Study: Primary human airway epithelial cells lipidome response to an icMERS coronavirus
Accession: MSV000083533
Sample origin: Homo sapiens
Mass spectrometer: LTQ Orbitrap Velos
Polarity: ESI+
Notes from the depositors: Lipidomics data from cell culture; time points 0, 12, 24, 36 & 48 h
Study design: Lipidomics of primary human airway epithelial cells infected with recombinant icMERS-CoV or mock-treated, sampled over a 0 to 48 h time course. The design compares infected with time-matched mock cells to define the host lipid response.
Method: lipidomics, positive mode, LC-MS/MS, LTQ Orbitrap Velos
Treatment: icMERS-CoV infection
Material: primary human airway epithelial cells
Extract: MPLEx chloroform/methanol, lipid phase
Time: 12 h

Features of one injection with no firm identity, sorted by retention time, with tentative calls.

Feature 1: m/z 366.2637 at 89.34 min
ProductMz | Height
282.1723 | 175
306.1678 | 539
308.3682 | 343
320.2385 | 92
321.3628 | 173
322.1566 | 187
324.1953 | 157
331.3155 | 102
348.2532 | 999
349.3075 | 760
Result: Best ion formula, uncertain: C21H36NO4+. Some main peaks are unassigned, so the spectrum may be mixed.

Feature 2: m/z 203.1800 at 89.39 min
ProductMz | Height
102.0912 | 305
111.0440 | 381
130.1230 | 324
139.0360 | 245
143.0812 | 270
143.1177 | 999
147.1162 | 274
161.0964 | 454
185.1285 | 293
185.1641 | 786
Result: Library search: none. No confident formula. Low-mass fragments fit 147.1162 C11H15+.

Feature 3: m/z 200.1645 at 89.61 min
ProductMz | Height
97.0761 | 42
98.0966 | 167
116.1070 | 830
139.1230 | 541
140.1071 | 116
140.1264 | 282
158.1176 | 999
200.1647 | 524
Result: C11H22NO2+; most likely C11H21NO2 as [M+H]+. No structure assigned. Confidence 0.74.

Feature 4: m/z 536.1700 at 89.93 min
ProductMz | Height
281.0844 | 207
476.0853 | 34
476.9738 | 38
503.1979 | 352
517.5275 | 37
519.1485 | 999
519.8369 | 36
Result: Likely siloxane background ion. A better scan would help confirm this. Confidence 0.93.

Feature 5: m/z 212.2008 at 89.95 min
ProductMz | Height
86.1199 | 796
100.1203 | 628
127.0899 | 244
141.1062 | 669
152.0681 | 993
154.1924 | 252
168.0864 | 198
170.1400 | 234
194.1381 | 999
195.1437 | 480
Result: Best ion formula, uncertain: C13H26NO+. Some main peaks are unassigned, so the spectrum may be mixed.
